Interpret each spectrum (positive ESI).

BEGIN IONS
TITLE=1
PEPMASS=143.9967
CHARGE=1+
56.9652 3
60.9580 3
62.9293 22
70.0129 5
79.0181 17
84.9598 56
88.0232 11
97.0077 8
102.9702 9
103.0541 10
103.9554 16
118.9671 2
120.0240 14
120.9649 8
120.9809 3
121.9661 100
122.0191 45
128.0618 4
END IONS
Small ions: 79.0181 C5H3O+. Formula: undetermined. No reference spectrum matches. Eluted at 5.6 min.

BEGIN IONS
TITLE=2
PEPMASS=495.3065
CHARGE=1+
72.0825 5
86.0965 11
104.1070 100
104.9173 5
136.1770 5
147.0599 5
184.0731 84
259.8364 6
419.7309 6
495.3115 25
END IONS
Small ions: 104.1070 C5H14NO+, 86.0965 C5H12N+. Candidate ion formulas, none certain: C26H43N2O7+ 0.36. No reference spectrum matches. Eluted at 5.8 min.

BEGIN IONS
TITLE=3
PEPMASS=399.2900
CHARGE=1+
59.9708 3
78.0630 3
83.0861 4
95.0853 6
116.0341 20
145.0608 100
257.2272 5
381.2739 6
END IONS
Small ions: 145.0608 C5H9N2O3+, 116.0341 C4H6NO3+, 95.0853 C7H11+. Formula: undetermined. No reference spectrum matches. Eluted at 6.1 min.

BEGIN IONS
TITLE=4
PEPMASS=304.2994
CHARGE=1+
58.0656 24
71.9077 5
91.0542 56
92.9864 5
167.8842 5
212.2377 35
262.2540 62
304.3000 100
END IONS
[M]+ of C21H38N: Benzododecinium, CCCCCCCCCCCC[N+](C)(C)Cc1ccccc1, or an isomer much like it. Likely class: Benzene and substituted derivatives. Eluted at 6.4 min.
Possible structures for C21H38N [M]+ (probability): 0.93 Benzododecinium, CCCCCCCCCCCC[N+](C)(C)Cc1ccccc1; 0.07 other

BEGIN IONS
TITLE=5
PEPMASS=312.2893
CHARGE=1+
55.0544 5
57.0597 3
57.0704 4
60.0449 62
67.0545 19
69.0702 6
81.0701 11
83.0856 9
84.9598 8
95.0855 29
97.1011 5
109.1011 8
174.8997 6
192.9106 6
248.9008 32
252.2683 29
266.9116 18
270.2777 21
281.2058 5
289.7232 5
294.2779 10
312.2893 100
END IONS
Neutral losses: H2O to 294.2779, C2H2O to 270.2777, C2H4O2 to 252.2683. A weak lead: Cer 19:0;O2, C19H39NO3, [M+H-H2O]+. Eluted at 6.5 min.

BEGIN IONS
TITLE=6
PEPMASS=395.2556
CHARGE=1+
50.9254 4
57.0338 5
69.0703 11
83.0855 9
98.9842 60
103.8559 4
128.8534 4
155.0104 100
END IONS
A weak lead: LPA O-16:1, C19H39O6P, [M+H]+. Eluted at 6.6 min.

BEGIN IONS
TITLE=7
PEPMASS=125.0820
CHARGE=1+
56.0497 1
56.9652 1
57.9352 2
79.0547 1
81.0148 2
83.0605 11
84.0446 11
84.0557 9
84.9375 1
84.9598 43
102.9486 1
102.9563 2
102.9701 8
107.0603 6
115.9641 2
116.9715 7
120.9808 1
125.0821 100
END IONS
Likely formula C5H8N4 ([M+H]+, ion C5H9N4+). Eluted at 7.7 min.

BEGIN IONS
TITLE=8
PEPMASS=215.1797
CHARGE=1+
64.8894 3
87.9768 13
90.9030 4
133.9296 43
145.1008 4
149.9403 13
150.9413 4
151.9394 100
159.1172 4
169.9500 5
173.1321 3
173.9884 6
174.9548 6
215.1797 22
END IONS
The ion is C16H23+. This scan alone may not settle the call. Some main peaks are unassigned, so the spectrum may be mixed. Eluted at 8.3 min.

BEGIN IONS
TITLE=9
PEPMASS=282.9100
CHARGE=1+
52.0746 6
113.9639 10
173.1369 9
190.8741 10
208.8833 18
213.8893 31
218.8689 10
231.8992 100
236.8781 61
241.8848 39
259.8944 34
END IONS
Reads as inorganic or metal-containing ion. Eluted at 8.9 min.

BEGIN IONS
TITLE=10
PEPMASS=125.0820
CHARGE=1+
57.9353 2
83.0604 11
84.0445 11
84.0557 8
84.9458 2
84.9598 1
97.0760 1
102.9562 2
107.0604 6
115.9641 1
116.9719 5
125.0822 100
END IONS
Best ion formula, uncertain: C5H9N4+. Eluted at 8.9 min.

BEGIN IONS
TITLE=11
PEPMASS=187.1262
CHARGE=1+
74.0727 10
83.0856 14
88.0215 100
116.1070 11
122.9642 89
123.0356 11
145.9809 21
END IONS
Small ions: 83.0856 C6H11+. Formula: undetermined. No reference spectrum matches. Eluted at 8.9 min.

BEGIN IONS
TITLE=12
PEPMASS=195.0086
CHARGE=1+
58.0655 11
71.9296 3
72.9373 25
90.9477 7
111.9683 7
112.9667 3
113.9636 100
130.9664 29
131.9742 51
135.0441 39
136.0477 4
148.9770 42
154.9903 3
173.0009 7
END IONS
Reads as inorganic or metal-containing ion. Eluted at 9.2 min.

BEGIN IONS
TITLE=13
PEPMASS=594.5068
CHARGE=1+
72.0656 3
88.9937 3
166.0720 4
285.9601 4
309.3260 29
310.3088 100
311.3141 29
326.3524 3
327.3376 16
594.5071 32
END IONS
The ion is C34H69NNaO5+. This ion alone may not settle the call. Eluted at 9.8 min.

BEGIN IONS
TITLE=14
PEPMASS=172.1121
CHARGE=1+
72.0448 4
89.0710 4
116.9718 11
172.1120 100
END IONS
Best ion formula, uncertain: C12H14N+. This scan alone may not settle the call. Eluted at 11.7 min.

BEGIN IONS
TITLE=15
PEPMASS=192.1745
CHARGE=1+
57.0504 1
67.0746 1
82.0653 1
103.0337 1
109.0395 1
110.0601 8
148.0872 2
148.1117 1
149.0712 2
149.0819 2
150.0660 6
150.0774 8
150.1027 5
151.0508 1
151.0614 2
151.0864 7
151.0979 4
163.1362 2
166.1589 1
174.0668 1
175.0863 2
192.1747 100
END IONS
The ion is C13H22N+. This scan alone may not settle the call. Eluted at 11.7 min.

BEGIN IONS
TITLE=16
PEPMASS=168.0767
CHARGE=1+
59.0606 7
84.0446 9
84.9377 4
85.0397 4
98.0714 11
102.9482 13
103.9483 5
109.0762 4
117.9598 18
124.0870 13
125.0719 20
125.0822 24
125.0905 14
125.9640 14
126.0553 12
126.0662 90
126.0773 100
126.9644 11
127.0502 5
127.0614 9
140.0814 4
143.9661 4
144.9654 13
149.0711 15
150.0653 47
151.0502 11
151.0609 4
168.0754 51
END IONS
Neutral losses: H2O to 150.0653, C2H2O to 126.0662, HNCO to 125.0719, CO2 to 124.0870. Likely formula C7H9N3O2 ([M+H]+, ion C7H10N3O2+). Eluted at 11.8 min.

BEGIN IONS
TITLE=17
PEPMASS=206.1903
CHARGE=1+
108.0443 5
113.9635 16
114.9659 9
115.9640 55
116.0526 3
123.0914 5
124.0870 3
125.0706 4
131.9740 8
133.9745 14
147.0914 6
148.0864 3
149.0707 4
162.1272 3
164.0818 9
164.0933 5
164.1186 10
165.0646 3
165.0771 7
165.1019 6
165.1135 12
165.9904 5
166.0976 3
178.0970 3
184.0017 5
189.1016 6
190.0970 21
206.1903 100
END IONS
Formula: undetermined. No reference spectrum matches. Eluted at 11.8 min.

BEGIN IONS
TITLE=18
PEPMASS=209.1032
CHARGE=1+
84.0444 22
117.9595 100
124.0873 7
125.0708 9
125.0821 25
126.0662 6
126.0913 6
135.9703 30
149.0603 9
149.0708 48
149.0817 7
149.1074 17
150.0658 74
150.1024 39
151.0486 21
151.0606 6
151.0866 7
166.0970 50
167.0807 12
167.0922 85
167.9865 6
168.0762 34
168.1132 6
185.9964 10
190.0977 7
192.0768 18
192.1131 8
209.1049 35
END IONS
Neutral losses: NH3 to 192.0768, C2H2O to 167.0922, HNCO to 166.0970. The ion is C9H13N4O2+. Eluted at 11.8 min.

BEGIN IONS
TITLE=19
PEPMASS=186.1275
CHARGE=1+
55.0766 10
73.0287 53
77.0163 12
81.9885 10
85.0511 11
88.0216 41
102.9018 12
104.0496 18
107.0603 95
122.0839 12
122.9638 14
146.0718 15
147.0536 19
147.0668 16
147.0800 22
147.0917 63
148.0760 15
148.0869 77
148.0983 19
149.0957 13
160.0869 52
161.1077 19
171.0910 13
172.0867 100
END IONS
Best ion formula, uncertain: C13H16N+. May be an in-source fragment. Some main peaks are unassigned, so the spectrum may be mixed. Eluted at 11.8 min.

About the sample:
Sample origin: Rattus
Mass spectrometer: Q Exactive
Preparation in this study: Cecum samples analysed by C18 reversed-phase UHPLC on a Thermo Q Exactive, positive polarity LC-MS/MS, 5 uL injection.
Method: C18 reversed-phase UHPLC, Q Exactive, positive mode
Material: cecum
Project: SEED - Rat Cecum
